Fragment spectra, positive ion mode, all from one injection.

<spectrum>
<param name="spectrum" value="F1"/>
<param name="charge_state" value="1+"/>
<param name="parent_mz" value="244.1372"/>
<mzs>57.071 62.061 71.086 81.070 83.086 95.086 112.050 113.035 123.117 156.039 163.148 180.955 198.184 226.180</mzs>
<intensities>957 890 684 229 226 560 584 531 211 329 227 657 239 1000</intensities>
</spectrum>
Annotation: Low-mass fragments fit 163.148 C12H19+, 123.117 C9H15+, 95.086 C7H11+, 83.086 C6H11+, 81.070 C6H9+, 71.086 C5H11+, 62.061 C2H8NO+, 57.071 C4H9+. Retention time: 818 s. Collision energy 30.

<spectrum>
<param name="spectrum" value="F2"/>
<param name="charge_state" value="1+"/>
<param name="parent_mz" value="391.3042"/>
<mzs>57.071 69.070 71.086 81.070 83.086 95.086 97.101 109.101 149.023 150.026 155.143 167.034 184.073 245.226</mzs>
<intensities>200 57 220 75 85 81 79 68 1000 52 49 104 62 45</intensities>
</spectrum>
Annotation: Ion C21H43O6+, likely [M+H]+ of C21H42O6; structure open. Retention time: 821 s. Collision energy 30.

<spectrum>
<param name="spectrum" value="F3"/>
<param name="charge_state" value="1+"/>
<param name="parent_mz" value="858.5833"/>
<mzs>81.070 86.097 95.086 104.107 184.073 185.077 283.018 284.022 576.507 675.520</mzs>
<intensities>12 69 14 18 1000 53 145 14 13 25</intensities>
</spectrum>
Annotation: Best ion formula, uncertain: C46H85NO11P+. Likely class: Glycerophospholipids. (p = 0.80). Retention time: 824 s. Collision energy 30.

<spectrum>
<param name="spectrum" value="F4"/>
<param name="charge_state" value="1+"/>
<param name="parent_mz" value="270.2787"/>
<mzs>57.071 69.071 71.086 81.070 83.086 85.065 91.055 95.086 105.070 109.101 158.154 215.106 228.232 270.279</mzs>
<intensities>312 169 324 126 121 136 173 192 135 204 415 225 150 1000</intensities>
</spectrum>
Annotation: Best ion formula, uncertain: C17H36NO+. (p = 0.83). Retention time: 831 s. Collision energy 30.

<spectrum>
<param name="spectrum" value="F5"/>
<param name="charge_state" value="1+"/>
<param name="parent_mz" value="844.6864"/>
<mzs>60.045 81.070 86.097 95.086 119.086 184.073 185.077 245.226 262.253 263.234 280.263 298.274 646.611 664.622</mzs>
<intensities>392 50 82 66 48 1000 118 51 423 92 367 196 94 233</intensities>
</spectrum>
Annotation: Low-mass fragments fit 95.086 C7H11+, 86.097 C5H12N+, 81.070 C6H9+, 60.045 C2H6NO+. Retention time: 831 s. Collision energy 30.

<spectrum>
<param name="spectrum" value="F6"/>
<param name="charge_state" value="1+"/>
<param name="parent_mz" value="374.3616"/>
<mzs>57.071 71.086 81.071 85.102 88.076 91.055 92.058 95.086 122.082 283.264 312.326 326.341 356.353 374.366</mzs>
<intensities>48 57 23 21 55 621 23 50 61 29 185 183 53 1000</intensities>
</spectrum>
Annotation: Fragment formulas: 356.353 C22H46NO2+, 312.326 C20H42NO+, 122.082 C4H12NO3+, 91.055 C7H7+, 88.076 C4H10NO+, 71.086 C5H11+. Best ion formula, uncertain: C22H48NO3+. (p = 0.51) The spectrum may be mixed. Retention time: 833 s. Collision energy 30.

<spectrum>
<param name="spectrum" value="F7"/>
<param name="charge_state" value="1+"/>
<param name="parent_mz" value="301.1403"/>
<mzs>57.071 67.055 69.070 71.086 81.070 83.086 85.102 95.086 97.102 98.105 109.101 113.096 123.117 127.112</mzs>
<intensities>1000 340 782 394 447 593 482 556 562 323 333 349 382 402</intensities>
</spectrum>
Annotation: Peaks explained: 69.070 C5H9+, 57.071 C4H9+. Best ion formula, uncertain: C16H22NaO4+. (p = 0.59). Retention time: 836 s. Collision energy 30.

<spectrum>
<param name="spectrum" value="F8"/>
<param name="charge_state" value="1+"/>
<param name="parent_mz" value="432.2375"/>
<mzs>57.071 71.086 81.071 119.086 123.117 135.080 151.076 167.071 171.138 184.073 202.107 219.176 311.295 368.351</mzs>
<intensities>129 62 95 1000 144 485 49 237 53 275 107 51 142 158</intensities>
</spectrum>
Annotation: Best ion formula, uncertain: C24H34NO6+. (p = 0.83). Retention time: 837 s. Collision energy 30.

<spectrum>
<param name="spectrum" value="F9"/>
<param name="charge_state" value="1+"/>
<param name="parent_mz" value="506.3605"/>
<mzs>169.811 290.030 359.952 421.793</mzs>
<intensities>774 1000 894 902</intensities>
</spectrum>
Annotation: Composition C26H53NO6P+; not identified further. A better scan would help confirm this. Much of the strong signal is not assigned to this ion. Retention time: 842 s. Collision energy 30.

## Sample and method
Source: Mus musculus
Mass spectrometer: Thermo Q Exactive Orbitrap
This injection: method: positive mode; material: kidney; treatment: unilateral ischemia-reperfusion (UIR); strain: C57BL/6; time: day 21 after surgery
Data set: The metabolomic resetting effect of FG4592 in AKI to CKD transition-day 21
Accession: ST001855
